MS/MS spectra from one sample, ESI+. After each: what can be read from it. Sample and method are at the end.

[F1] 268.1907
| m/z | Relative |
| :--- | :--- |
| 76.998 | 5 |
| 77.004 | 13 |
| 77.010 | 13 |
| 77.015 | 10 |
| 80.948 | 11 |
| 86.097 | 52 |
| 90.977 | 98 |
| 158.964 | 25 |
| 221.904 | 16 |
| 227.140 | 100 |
Tentative composition C15H26NO3+. Some main peaks are unassigned, so the spectrum may be mixed. RT = 352 s

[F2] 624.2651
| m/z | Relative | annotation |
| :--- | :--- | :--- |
| 77.021 | 6 |  |
| 77.025 | 5 |  |
| 77.029 | 5 |  |
| 89.060 | 31 | C4H9O2+ |
| 133.086 | 4 | C6H13O3+ |
| 149.023 | 100 | C8H5O3+ |
| 193.050 | 27 | C10H9O4+ |
| 237.075 | 15 | C12H13O5+ |
| 281.100 | 15 |  |
| 308.062 | 4 | C10H14NO10+ |
| 308.097 | 11 | C11H18NO9+ |
| 308.127 | 5 |  |
| 473.144 | 32 |  |
C30H42NO13+; most likely C30H38O13 as [M+NH4]+. No structure assigned. Estimated probability 0.84. RT = 308 s

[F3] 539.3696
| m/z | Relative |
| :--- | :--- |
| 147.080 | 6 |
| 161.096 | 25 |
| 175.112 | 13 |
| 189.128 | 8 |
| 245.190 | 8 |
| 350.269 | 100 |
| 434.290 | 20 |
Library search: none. Tentative formulas, best first: C29H51N2O7+ (score 0.66, explains 91%). If C29H51N2O7+: peaks explained: 434.290 C25H40NO5+, 350.269 C21H36NO3+, 245.190 C17H25O+, 189.128 C13H17O+, 175.112 C12H15O+, 161.096 C11H13O+, 147.080 C10H11O+. RT = 328 s

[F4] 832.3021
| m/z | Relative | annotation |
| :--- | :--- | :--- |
| 89.060 | 40 | C4H9O2+ |
| 133.086 | 9 | C6H13O3+ |
| 149.023 | 100 | C8H5O3+ |
| 193.050 | 59 | C10H9O4+ |
| 237.076 | 23 | C12H13O5+ |
| 281.102 | 31 | C14H17O6+ |
| 308.041 | 7 | C13H10NO8+ |
| 308.079 | 7 |  |
| 473.145 | 32 | C24H25O10+ |
| 709.203 | 7 |  |
C40H50NO18+; most likely C40H46O18 as [M+NH4]+. No structure assigned. Estimated probability 0.83. RT = 364 s.
Chance of each structure for C40H46O18 [M+NH4]+: O=C(OCCOCCO)c1ccc(C(=O)OCCOCCOC(=O)c2ccc(C(=O)OCCOCCOC(=O)c3ccc(C(=O)OCCOCCO)cc3)cc2)cc1, p=10%; O=C(OCCOCCO)c1ccccc1C(=O)OCCOCCOC(=O)c1ccccc1C(=O)OCCOCCOC(=O)c1ccccc1C(=O)OCCOCCO (in silico), p=6%; O=C(OCCOCCOCCO)c1ccccc1C(=O)OCCOC(=O)c1ccccc1C(=O)OCCOC(=O)c1ccccc1C(=O)OCCOCCOCCO (in silico), p=3%; not listed, p=81%

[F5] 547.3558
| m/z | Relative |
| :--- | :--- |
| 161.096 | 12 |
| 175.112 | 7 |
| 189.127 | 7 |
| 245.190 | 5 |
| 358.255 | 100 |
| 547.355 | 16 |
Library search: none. Tentative formulas, best first: C31H51N2O4S+ (score 0.09, explains 95%). RT = 310 s

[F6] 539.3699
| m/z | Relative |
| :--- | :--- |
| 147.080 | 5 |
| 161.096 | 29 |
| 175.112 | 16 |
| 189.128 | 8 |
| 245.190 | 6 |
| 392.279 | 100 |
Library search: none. Tentative formulas, best first: C29H51N2O7+ (score 0.46, explains 100%). RT = 303 s

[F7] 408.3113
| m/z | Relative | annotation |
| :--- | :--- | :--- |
| 77.015 | 6 |  |
| 77.023 | 8 | C2H5O3+ |
| 90.977 | 14 |  |
| 100.076 | 18 | C5H10NO+ |
| 159.117 | 9 | C12H15+ |
| 199.147 | 9 |  |
| 209.132 | 19 | C16H17+ |
| 213.163 | 14 | C16H21+ |
| 227.143 | 15 |  |
| 227.179 | 12 |  |
| 241.158 | 6 |  |
| 308.072 | 10 |  |
| 308.106 | 10 |  |
| 319.242 | 36 | C24H31+ |
| 337.252 | 60 | C24H33O+ |
| 343.882 | 7 |  |
| 354.279 | 100 | C24H36NO+ |
| 372.288 | 19 |  |
C24H42NO4+; most likely C24H41NO4 as [M+H]+. No structure assigned. Class: Steroids and steroid derivatives. Estimated probability 0.89. RT = 327 s.
Chance of each structure for C24H41NO4 [M+H]+: CC(CCC(N)=O)C1CCC2C3C(O)CC4CC(O)CCC4(C)C3CC(O)C12C, p=45%; CC(CCC(=O)O)C1CCC2C3C(O)CC4CC(N)CCC4(C)C3CC(O)C12C, p=5%; not listed, p=50%

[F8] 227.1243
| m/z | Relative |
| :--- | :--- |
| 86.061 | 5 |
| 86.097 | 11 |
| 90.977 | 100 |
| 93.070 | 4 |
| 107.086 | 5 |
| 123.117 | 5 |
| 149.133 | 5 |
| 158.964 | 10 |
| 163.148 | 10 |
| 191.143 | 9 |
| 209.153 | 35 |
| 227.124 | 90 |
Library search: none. Formula: undetermined. RT = 312 s

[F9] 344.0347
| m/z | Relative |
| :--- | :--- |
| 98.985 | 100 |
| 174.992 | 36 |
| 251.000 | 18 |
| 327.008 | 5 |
C9H22Cl3NO4P+; most likely C9H18Cl3O4P as [M+NH4]+. No structure assigned. RT = 376 s

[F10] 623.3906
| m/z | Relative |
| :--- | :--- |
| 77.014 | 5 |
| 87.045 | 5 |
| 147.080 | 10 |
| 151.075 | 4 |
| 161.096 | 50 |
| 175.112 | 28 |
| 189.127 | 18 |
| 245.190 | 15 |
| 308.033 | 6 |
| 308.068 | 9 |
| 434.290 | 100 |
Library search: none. Tentative formulas, best first: C33H55N2O9+ (score 0.36, explains 86%). Small ions: 87.045 C4H7O2+. RT = 360 s

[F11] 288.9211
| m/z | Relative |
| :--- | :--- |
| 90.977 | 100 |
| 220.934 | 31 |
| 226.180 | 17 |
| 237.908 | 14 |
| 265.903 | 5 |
Reads as inorganic or metal-containing ion. Estimated probability 0.80. RT = 316 s

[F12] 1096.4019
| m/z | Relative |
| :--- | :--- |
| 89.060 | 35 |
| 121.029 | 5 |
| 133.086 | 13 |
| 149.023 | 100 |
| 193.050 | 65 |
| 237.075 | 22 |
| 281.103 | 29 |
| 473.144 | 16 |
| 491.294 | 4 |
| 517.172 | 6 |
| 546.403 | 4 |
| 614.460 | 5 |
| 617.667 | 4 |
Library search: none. Formula: undetermined. Small ions: 133.086 C6H13O3+, 89.060 C4H9O2+. Possible markers: 89.060 (polyethylene glycol unit). RT = 379 s

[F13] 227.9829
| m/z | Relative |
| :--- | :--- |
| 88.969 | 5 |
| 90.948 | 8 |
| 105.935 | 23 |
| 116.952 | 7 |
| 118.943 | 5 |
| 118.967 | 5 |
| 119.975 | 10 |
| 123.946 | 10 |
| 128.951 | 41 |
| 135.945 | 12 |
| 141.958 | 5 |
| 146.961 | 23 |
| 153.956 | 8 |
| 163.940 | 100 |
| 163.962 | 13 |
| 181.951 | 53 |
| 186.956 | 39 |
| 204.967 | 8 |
Reads as inorganic or metal-containing ion. Estimated probability 0.80. RT = 326 s

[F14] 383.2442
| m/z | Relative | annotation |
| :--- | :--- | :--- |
| 91.055 | 42 | C7H7+ benzyl/tropylium |
| 108.081 | 24 | C7H10N+ |
| 126.091 | 6 | C7H12NO+ |
| 143.118 | 100 | C7H15N2O+ |
| 250.191 | 16 | C14H24N3O+ |
| 276.170 | 39 | C15H22N3O2+ |
| 383.244 | 4 | C22H31N4O2+ (precursor) |
Likely 1-benzyl-3-[6-(benzylcarbamoylamino)hexyl]urea, O=C(NCCCCCCNC(=O)NCc1ccccc1)NCc1ccccc1 (C22H30N4O2, [M+H]+). Class: Benzene and substituted derivatives. Estimated probability 0.74. RT = 346 s.
Chance of each structure for C22H30N4O2 [M+H]+: 1-benzyl-3-[6-(benzylcarbamoylamino)hexyl]urea, O=C(NCCCCCCNC(=O)NCc1ccccc1)NCc1ccccc1, p=74%; not listed, p=26%

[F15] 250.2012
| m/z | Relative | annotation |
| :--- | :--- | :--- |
| 79.055 | 26 | C6H7+ |
| 81.070 | 30 | C6H9+ |
| 83.086 | 19 | C6H11+ |
| 93.070 | 43 | C7H9+ |
| 95.086 | 23 | C7H11+ |
| 107.086 | 55 | C8H11+ |
| 121.101 | 24 | C9H13+ |
| 123.117 | 41 | C9H15+ |
| 125.060 | 17 | C7H9O2+ |
| 131.086 | 15 | C10H11+ |
| 135.080 | 17 | C9H11O+ |
| 149.132 | 59 | C11H17+ |
| 163.148 | 89 |  |
| 173.132 | 23 |  |
| 191.143 | 100 |  |
| 208.944 | 17 |  |
| 209.153 | 71 |  |
| 226.954 | 25 |  |
Tentative composition C12H28NO4+. This scan alone may not settle the call. Estimated probability 0.69. RT = 314 s

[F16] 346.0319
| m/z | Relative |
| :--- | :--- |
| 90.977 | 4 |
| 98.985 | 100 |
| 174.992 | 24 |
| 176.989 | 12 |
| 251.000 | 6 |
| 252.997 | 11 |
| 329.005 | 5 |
Tentative composition C9H22Cl3NO4P+. The selected precursor is its M+2 isotope peak. RT = 375 s

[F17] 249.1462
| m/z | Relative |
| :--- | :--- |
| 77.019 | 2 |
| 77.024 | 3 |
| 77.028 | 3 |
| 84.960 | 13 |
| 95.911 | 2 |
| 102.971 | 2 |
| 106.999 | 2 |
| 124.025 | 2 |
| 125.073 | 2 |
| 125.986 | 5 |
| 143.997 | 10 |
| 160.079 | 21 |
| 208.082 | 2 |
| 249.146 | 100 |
Composition C13H22NaO3+; not identified further. Another ion of the same compound would help confirm this. RT = 309 s

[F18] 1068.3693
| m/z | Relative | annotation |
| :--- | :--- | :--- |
| 89.060 | 31 | C4H9O2+ |
| 133.086 | 11 | C6H13O3+ |
| 149.023 | 100 | C8H5O3+ |
| 193.050 | 83 | C10H9O4+ |
| 237.076 | 22 | C12H13O5+ |
| 281.102 | 24 | C14H17O6+ |
| 325.128 | 5 | C16H21O7+ |
| 473.144 | 17 | C24H25O10+ |
| 709.211 | 5 |  |
C52H62NO23+; most likely C52H58O23 as [M+NH4]+. No structure assigned. Estimated probability 0.74. RT = 377 s.
Chance of each structure for C52H58O23 [M+NH4]+: Cochphthester G, O=C(OCCOCCO)c1ccccc1C(=O)OCCOCCOC(=O)c1ccccc1C(=O)OCCOCCOC(=O)c1ccccc1C(=O)OCCOCCOC(=O)c1ccccc1C(=O)OCCOCCO, p=14%; O=C(OCCO)c1ccccc1C(=O)OCCOCCOC(=O)c1ccccc1C(=O)OCCOCCOC(=O)c1ccccc1C(=O)OCCOCCOC(=O)c1ccccc1C(=O)OCCOCCOCCO (in silico), p=4%; not listed, p=82%

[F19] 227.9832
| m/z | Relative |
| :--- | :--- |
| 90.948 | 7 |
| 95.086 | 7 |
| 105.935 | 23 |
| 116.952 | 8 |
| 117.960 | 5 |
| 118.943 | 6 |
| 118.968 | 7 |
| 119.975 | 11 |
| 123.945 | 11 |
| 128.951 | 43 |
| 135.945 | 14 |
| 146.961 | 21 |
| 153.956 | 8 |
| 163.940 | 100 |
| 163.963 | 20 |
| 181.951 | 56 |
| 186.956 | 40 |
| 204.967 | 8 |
Reads as inorganic or metal-containing ion. Estimated probability 0.80. RT = 348 s

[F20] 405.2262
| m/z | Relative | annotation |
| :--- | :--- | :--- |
| 87.045 | 2 | C4H7O2+ |
| 119.079 | 1 |  |
| 139.121 | 2 | C6H16N2Na+ |
| 185.042 | 1 |  |
| 216.123 | 2 | C11H17N2NaO+• |
| 216.142 | 5 |  |
| 272.173 | 10 | C14H23N3NaO+ |
| 298.153 | 11 | C15H21N3NaO2+ |
| 328.013 | 4 |  |
| 394.658 | 1 |  |
| 405.226 | 100 | C22H30N4NaO2+ (precursor) |
C22H30N4NaO2+; most likely C22H30N4O2 as [M+Na]+. No structure assigned. Class: Benzene and substituted derivatives. Estimated probability 0.87. RT = 341 s.
Chance of each structure for C22H30N4O2 [M+Na]+: 1-benzyl-3-[6-(benzylcarbamoylamino)hexyl]urea, O=C(NCCCCCCNC(=O)NCc1ccccc1)NCc1ccccc1, p=13%; Cc1ccc(NC(=O)NCCCCCCNC(=O)Nc2ccc(C)cc2)cc1, p=11%; not listed, p=76%

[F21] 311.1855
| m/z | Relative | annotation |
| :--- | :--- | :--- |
| 153.055 | 8 | C8H9O3+ |
| 209.117 | 100 | C12H17O3+ |
| 237.112 | 85 | C13H17O4+ |
| 255.123 | 17 | C13H19O5+ |
| 293.175 | 8 | C17H25O4+ |
| 311.186 | 8 | C17H27O5+ (precursor) |
C17H27O5+; most likely C17H26O5 as [M+H]+. No structure assigned. Estimated probability 0.83. RT = 371 s

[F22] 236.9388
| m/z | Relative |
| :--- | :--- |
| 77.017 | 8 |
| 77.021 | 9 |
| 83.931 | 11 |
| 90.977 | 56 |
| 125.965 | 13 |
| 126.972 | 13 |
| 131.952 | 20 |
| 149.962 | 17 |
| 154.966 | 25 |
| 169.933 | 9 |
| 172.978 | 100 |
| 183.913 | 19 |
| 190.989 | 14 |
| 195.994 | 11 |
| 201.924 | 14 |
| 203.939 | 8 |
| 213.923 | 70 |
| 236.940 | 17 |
Reads as inorganic or metal-containing ion. Estimated probability 0.80. RT = 326 s

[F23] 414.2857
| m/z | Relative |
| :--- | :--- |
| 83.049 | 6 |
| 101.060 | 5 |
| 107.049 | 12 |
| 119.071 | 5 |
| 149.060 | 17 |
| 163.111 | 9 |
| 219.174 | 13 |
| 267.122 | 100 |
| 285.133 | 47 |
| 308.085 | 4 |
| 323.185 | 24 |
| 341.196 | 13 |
Composition C22H40NO6+; not identified further. Some main peaks are unassigned, so the spectrum may be mixed. RT = 372 s

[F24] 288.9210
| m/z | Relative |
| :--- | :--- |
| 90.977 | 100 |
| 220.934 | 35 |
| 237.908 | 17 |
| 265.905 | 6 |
Reads as inorganic or metal-containing ion. Estimated probability 0.80. RT = 295 s

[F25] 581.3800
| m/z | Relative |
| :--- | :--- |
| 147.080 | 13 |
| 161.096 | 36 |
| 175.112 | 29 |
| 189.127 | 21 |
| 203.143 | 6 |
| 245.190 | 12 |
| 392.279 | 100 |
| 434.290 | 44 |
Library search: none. Tentative formulas, best first: C31H53N2O8+ (score 0.60, explains 95%). If C31H53N2O8+: main product ions: 434.290 C25H40NO5+, 392.279 C23H38NO4+, 245.190 C17H25O+, 203.143 C14H19O+, 189.127 C13H17O+, 175.112 C12H15O+, 161.096 C11H13O+, 147.080 C10H11O+. RT = 348 s

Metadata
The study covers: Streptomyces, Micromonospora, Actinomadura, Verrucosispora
Instrument: Q Exactive
Preparation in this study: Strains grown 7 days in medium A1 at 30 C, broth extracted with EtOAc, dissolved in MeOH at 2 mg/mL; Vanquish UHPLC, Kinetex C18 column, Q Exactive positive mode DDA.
Study design: Marine actinomycete strains isolated from sediments were cultured under identical conditions and their ethyl acetate crude extracts profiled by untargeted LC-MS/MS. The study compares metabolite profiles across strains and genera to assess the influence of taxonomy.
This injection: extract: ethyl acetate; medium: medium A1; material: bacterial culture crude extract; method: Q Exactive, C18, positive mode; time: 7 days; strain: PTE-050
Dataset: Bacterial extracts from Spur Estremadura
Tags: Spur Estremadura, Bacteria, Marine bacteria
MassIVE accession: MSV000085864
